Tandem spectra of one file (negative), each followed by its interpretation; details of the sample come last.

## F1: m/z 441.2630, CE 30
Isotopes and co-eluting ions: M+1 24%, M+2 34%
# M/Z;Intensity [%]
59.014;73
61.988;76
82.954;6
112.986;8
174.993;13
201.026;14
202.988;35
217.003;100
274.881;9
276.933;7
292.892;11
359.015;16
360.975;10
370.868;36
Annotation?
Fragments with one fitting formula: 59.014 C2H3O2-. Eluted at 6.6 min.

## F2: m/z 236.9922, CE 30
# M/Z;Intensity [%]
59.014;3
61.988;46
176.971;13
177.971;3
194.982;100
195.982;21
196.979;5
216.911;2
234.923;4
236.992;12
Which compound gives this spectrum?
Reads as inorganic or metal-containing ion. Eluted at 6.6 min.

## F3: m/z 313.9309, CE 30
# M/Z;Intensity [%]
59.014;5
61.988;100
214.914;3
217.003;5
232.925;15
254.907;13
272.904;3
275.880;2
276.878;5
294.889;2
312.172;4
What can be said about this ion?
Probably not a sample metabolite as such: salt cluster ion, C2H8NO8SNa3K-. Eluted at 6.6 min.

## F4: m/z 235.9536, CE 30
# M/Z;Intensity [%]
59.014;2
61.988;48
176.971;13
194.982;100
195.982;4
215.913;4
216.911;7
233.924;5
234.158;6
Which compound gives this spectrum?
Reads as inorganic or metal-containing ion. Eluted at 6.6 min.

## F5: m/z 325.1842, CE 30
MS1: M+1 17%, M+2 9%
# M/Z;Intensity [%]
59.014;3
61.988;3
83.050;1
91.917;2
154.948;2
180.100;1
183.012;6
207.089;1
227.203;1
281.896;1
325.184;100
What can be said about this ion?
Ion formula probably C18H29O3S-. Eluted at 6.6 min.

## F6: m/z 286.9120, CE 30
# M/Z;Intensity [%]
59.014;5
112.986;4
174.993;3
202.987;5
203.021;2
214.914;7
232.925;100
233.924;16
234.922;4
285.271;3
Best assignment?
Reads as inorganic or metal-containing ion. Eluted at 6.7 min.

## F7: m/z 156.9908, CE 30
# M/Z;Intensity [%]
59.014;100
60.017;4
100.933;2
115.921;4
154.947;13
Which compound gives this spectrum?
Losses from the precursor: H3PO4 to 59.014. Fragments with one fitting formula: 59.014 C2H3O2-. The spectrum may be mixed. Eluted at 6.7 min.

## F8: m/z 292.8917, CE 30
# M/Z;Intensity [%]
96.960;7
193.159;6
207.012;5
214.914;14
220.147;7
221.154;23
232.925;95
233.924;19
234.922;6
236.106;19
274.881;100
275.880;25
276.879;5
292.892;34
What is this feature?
Reads as inorganic or metal-containing ion. Eluted at 6.7 min.

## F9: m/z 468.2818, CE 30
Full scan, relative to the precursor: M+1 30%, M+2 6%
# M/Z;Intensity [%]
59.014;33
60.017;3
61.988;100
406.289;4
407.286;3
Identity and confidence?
Fragments with one fitting formula: 59.014 C2H3O2-. Formula candidates: C21H42NO10- 0.80. Eluted at 6.7 min.

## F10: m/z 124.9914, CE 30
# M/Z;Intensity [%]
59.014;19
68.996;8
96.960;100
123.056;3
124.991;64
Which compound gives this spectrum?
[M-H]- of C2H6O4S, probably Ethyl sulfate, CCOS(=O)(=O)O. Eluted at 6.7 min.
Annotated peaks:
m/z 59.014 C2H3O2- (loss of H2O2S)
m/z 96.960 HO4S- hydrogen sulfate
m/z 124.991 C2H5O4S- precursor
Structure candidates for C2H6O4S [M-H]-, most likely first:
Ethyl sulfate, CCOS(=O)(=O)O (0.88)
something else (0.12)

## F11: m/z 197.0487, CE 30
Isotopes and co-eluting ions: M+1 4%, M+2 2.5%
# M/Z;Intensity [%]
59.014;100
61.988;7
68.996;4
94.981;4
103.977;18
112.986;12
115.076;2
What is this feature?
Fragments with one fitting formula: 59.014 C2H3O2-. Formula candidates: C6H13O5S- 0.69. If right, neutral C6H14O5S, [M-H]-. Eluted at 6.7 min.

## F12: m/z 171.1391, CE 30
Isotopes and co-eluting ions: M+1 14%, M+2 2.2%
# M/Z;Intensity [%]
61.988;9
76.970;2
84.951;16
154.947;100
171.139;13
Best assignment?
Likely formula C10H20O2 ([M-H]-, ion C10H19O2-). Some main peaks are unassigned, so the spectrum may be mixed. Eluted at 6.7 min.

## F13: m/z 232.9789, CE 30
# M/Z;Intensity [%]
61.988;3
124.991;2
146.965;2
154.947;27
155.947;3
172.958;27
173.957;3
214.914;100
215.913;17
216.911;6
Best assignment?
Reads as inorganic or metal-containing ion. The spectrum may be mixed. Eluted at 6.7 min.

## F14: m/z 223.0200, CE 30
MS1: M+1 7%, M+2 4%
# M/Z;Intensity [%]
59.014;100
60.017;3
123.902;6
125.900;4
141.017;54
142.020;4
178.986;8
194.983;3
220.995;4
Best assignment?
Probably not a sample metabolite as such: salt cluster ion, C6H9O6Na2-. Eluted at 6.7 min.

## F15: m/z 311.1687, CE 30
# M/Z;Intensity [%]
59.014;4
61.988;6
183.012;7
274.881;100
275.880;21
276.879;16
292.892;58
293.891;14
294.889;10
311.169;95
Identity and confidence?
Likely formula C17H28O3S ([M-H]-, ion C17H27O3S-). Some main peaks are unassigned, so the spectrum may be mixed. The spectrum may be mixed. Eluted at 6.7 min.

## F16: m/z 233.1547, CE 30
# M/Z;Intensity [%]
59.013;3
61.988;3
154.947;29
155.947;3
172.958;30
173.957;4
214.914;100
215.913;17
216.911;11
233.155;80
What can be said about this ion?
Reads as inorganic or metal-containing ion. The spectrum may be mixed. Eluted at 6.8 min.

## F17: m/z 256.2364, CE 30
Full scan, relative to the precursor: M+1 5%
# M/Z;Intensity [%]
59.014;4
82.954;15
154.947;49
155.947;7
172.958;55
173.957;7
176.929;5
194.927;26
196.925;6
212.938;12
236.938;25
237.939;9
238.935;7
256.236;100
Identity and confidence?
Ion formula C16H31O2-; adduct and structure open. The selected precursor is its M+1 isotope peak. Eluted at 6.8 min.

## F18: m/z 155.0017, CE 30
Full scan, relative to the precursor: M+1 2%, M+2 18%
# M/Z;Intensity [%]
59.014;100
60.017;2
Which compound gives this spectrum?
Fragments with one fitting formula: 59.014 C2H3O2-. Formula candidates: C3H7O5S- 0.83; C5H4N2O2P- 0.15. If right, neutral C3H8O5S, [M-H]-. Eluted at 6.8 min.

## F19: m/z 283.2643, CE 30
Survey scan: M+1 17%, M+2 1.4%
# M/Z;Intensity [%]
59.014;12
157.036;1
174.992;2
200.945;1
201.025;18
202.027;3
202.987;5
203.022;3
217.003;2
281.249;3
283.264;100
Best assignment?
Likely formula C18H36O2 ([M-H]-, ion C18H35O2-). Eluted at 6.8 min.

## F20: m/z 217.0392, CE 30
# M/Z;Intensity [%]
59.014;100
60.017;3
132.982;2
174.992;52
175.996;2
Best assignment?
Losses from the precursor: C3H6 to 174.992. Fragments with one fitting formula: 59.014 C2H3O2-. Formula candidates: C5H13O7S- 0.17. The spectrum may be mixed. Eluted at 6.8 min.

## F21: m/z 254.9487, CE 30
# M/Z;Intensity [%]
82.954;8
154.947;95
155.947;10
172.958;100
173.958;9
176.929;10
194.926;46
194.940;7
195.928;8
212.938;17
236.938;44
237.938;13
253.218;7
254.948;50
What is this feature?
Reads as inorganic or metal-containing ion. The spectrum may be mixed. Eluted at 6.8 min.

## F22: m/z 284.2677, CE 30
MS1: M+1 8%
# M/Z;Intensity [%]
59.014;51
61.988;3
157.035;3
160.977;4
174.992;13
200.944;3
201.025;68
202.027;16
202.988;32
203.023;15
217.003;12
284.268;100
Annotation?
Ion formula C18H35O2-; adduct and structure open. The selected precursor is its M+1 isotope peak. Eluted at 6.9 min.

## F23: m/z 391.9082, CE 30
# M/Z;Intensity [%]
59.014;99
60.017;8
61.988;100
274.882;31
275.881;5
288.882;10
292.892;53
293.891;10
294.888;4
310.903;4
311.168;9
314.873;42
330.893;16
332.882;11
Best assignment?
Reads as inorganic or metal-containing ion. Eluted at 6.9 min.

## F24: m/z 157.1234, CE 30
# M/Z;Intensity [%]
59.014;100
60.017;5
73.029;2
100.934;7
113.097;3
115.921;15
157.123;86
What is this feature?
Tentatively Heptyl acetate, CCCCCCCOC(C)=O (C9H18O2, [M-H]-). The spectrum may be mixed. Eluted at 6.9 min.
Annotated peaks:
m/z 59.014 C2H3O2- (loss of C7H14)
m/z 157.123 C9H17O2- precursor
Structure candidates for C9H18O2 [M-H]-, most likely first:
Heptyl acetate, CCCCCCCOC(C)=O (0.66)
something else (0.34)

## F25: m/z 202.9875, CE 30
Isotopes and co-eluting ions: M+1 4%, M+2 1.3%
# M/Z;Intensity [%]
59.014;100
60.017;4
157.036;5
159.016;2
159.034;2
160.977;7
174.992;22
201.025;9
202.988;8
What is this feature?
Losses from the precursor: CO to 174.992. Fragments with one fitting formula: 59.014 C2H3O2-. Formula candidates: C3H9O6P2- 0.21. Eluted at 6.9 min.

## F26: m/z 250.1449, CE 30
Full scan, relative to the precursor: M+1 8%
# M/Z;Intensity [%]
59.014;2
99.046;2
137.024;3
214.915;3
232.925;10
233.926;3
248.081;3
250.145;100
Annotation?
Fragments with one fitting formula: 99.046 C5H7O2-, 59.014 C2H3O2-. Eluted at 6.9 min.

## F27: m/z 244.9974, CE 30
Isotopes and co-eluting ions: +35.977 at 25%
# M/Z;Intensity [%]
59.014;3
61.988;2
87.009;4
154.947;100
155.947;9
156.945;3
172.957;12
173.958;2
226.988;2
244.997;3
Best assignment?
Reads as inorganic or metal-containing ion. Eluted at 6.9 min.

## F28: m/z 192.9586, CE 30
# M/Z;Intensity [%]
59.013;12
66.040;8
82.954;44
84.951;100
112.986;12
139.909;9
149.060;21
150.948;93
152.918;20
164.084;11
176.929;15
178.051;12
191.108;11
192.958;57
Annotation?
Reads as inorganic or metal-containing ion. Eluted at 6.9 min.

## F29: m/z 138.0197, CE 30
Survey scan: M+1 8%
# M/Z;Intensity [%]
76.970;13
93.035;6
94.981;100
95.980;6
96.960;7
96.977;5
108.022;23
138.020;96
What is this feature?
Ion formula C6H4NO3-; adduct and structure open. Eluted at 6.9 min.

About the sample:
Organism or sample type: Homo sapiens
Mass spectrometer: Thermo Q Exactive Orbitrap
Study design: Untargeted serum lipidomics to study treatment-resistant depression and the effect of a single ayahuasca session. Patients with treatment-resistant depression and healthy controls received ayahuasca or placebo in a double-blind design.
Run details: treatment: placebo; clinical group: healthy control; material: blood serum; chromatography: Reversed phase; ACQUITY UPLC BEH C18 (50 x 2.1 mm, 1.7 µm); sample source: Blood serum
Project: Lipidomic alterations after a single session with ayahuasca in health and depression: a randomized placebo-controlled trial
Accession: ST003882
